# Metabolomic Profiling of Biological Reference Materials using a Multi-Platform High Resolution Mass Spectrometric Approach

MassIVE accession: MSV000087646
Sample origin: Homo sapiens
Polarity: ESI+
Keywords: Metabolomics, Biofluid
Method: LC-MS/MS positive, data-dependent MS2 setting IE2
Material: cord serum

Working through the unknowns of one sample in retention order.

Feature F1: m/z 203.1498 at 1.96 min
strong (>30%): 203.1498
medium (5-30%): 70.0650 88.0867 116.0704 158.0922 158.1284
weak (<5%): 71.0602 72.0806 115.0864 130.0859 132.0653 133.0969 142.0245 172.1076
[M+H]+ of C8H18N4O2; best candidate, uncertain: Symmetric dimethylarginine, CN=C(NC)NCCCC(N)C(=O)O. Likely class: Carboxylic acids and derivatives.
Possible structures for C8H18N4O2 [M+H]+ (probability): 0.53 Symmetric dimethylarginine, CN=C(NC)NCCCC(N)C(=O)O; 0.12 N,N-dimethylarginine, [H]N=C(NCCCC(N)C(=O)O)N(C)C; 0.35 not listed
Annotated peaks: m/z 70.0650 C4H8N+; m/z 71.0602 C3H7N2+; m/z 72.0806 C4H10N+; m/z 88.0867 C3H10N3+; m/z 115.0864 C5H11N2O+; m/z 116.0704 C5H10NO2+; m/z 133.0969 C5H13N2O2+; m/z 158.0922 C6H12N3O2+; m/z 158.1284 C7H16N3O+; m/z 172.1076 C7H14N3O2+; m/z 203.1498 C8H19N4O2+ (precursor)

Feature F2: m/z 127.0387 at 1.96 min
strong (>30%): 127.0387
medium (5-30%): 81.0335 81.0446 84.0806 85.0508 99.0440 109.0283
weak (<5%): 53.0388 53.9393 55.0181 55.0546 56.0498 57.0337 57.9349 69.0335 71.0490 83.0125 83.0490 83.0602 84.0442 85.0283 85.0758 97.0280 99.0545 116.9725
Neutral losses: H2O to 109.0283, CO to 99.0440, CH2O2 to 81.0335, C2H2O3 to 53.0388. Small ions: 109.0283 C6H5O2+, 99.0440 C5H7O2+, 83.0490 C5H7O+, 81.0446 C4H5N2+, 81.0335 C5H5O+, 71.0490 C4H7O+, 69.0335 C4H5O+, 55.0546 C4H7+, 55.0181 C3H3O+, 53.0388 C4H5+. Formula: undetermined. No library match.

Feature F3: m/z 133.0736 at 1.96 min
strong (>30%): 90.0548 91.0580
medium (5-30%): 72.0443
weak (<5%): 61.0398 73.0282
Small ions: 90.0548 C3H8NO2+, 72.0443 C3H6NO+. Formula: undetermined. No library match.

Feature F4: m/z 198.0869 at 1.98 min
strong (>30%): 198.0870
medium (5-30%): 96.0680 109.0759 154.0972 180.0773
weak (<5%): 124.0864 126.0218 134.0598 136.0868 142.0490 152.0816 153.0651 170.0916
Likely 2-formamido-3-(3-methylimidazol-4-yl)propanoic acid, Cn1cncc1CC(NC=O)C(=O)O (C8H11N3O3, [M+H]+). Likely class: Carboxylic acids and derivatives.
Possible structures for C8H11N3O3 [M+H]+ (probability): 0.72 2-formamido-3-(3-methylimidazol-4-yl)propanoic acid, Cn1cncc1CC(NC=O)C(=O)O; 0.28 not listed
Annotated peaks: m/z 109.0759 C6H9N2+; m/z 124.0864 C6H10N3+; m/z 136.0868 C7H10N3+; m/z 152.0816 C7H10N3O+; m/z 153.0651 C7H9N2O2+; m/z 154.0972 C7H12N3O+; m/z 170.0916 C7H12N3O2+; m/z 180.0773 C8H10N3O2+; m/z 198.0870 C8H12N3O3+ (precursor)

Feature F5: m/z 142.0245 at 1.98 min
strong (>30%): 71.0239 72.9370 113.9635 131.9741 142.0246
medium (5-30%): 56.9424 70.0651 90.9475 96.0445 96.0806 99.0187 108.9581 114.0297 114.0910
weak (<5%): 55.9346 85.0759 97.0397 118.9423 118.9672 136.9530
Likely inorganic or metal-containing ion.

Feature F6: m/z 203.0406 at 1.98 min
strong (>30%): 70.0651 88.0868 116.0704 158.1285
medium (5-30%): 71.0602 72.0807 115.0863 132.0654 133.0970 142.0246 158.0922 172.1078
Best ion formula, uncertain: C5H7N4O5+. This ion alone may not settle the call.

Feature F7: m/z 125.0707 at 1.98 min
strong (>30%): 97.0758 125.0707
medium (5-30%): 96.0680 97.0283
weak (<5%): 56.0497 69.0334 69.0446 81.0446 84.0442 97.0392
Likely formula C6H8N2O ([M+H]+, ion C6H9N2O+).
Possible structures for C6H8N2O [M+H]+ (probability): 0.07 2-(3-methylimidazol-4-yl)acetaldehyde, Cn1cncc1CC=O; 0.03 Cn1cnc(CC=O)c1; 0.90 not listed
Annotated peaks: m/z 69.0446 C3H5N2+; m/z 81.0446 C4H5N2+; m/z 97.0392 C4H5N2O+; m/z 97.0758 C5H9N2+; m/z 125.0707 C6H9N2O+ (precursor)

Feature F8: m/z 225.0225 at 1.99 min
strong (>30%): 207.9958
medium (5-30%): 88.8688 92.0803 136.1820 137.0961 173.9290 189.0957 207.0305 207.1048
Neutral losses: NH3 to 207.9958. Ranked ion formulas (unconfirmed): C5H6N4NaO5+ (28% of fragment height). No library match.

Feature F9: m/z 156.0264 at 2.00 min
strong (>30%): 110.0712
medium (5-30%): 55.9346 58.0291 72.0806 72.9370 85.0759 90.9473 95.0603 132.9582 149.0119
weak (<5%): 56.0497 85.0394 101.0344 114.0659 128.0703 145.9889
Best ion formula, uncertain: C4H7NNaO4+. This ion alone may not settle the call. Much of the strong signal is not assigned to this ion.

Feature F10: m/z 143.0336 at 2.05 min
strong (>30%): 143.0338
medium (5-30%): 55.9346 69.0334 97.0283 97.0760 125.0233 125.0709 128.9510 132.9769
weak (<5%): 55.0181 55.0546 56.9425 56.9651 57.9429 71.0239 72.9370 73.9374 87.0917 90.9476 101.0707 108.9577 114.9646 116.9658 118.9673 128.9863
Likely formula C6H6O4 ([M+H]+, ion C6H7O4+).

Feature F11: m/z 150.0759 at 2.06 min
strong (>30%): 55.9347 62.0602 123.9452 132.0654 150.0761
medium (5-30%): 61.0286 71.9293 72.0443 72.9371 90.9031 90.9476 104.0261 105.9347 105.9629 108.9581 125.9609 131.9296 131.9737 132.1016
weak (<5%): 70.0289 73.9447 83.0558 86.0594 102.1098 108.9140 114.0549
Likely formula C5H11NO4 ([M+H]+, ion C5H12NO4+).
Possible structures for C5H11NO4 [M+H]+ (probability): 0.25 4-amino-4-deoxy-arabinopyranose, NC1COC(O)C(O)C1O; 0.03 2-hydroxyethyl N-(2-hydroxyethyl)carbamate, O=C(NCCO)OCCO; 0.03 2,3-dihydroxy-N-(2-hydroxyethyl)propanamide, O=C(NCCO)C(O)CO (in silico); 0.69 not listed
Annotated peaks: m/z 61.0286 C2H5O2+; m/z 62.0602 C2H8NO+; m/z 72.0443 C3H6NO+; m/z 114.0549 C5H8NO2+; m/z 132.0654 C5H10NO3+; m/z 150.0761 C5H12NO4+ (precursor)

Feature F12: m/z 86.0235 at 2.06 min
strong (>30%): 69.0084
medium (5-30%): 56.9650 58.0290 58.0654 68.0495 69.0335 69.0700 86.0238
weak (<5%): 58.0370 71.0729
The ion is C3H4NO2+. This ion alone may not settle the call.

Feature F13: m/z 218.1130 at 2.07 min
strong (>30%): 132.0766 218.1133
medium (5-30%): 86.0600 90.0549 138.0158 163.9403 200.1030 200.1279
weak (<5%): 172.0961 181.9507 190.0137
Likely formula C8H15N3O4 ([M+H]+, ion C8H16N3O4+).
Possible structures for C8H15N3O4 [M+H]+ (probability): 0.13 [2-[carbamimidoyl(methyl)amino]acetyl] 3-hydroxybutanoate, CC(O)CC(=O)OC(=O)CN(C)C(=N)N; 0.87 not listed
Annotated peaks: m/z 86.0600 C4H8NO+; m/z 90.0549 C3H8NO2+; m/z 132.0766 C4H10N3O2+; m/z 200.1030 C8H14N3O3+; m/z 218.1133 C8H16N3O4+ (precursor)

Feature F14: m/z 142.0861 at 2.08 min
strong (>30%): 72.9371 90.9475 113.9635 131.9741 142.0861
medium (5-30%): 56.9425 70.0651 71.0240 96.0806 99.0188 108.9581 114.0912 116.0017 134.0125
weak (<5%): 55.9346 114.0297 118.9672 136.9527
Best ion formula, uncertain: C7H12NO2+. Much of the strong signal is not assigned to this ion.

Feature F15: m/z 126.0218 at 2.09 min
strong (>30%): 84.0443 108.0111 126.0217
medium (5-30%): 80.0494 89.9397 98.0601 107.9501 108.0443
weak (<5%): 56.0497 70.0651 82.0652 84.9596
Likely Taurine, NCCS(=O)(=O)O or a close isomer (C2H7NO3S, [M+H]+).

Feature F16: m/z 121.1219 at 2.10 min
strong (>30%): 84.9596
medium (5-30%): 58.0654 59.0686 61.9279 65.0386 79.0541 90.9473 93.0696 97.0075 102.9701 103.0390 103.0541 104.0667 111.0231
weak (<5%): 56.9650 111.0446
Best ion formula, uncertain: C6H17O2+. This ion alone may not settle the call. Much of the strong signal is not assigned to this ion.

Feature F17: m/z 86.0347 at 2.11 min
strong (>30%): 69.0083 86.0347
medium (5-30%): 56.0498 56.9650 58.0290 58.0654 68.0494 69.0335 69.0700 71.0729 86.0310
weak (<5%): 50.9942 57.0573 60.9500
Likely formula C2H3N3O ([M+H]+, ion C2H4N3O+).

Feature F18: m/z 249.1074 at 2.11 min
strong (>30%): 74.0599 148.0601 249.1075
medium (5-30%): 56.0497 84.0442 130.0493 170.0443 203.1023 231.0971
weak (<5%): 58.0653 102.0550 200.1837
[M+H]+ of C9H16N2O6; a weak lead is Thr-Glu, CC(O)C(N)C(=O)NC(CCC(=O)O)C(=O)O or something close to it. Likely class: Carboxylic acids and derivatives.
Possible structures for C9H16N2O6 [M+H]+ (probability): 0.53 Thr-Glu, CC(O)C(N)C(=O)NC(CCC(=O)O)C(=O)O; 0.47 not listed
Annotated peaks: m/z 56.0497 C3H6N+; m/z 58.0653 C3H8N+; m/z 74.0599 C3H8NO+; m/z 84.0442 C4H6NO+; m/z 130.0493 C5H8NO3+; m/z 148.0601 C5H10NO4+; m/z 170.0443 C7H8NO4+; m/z 203.1023 C8H15N2O4+; m/z 231.0971 C9H15N2O5+; m/z 249.1075 C9H17N2O6+ (precursor)

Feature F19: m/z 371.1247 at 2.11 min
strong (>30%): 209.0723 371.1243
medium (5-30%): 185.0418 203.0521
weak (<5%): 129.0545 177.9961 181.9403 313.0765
Neutral losses: C6H10O5 to 209.0723. Small ions: 129.0545 C6H9O3+. Formula: undetermined. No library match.
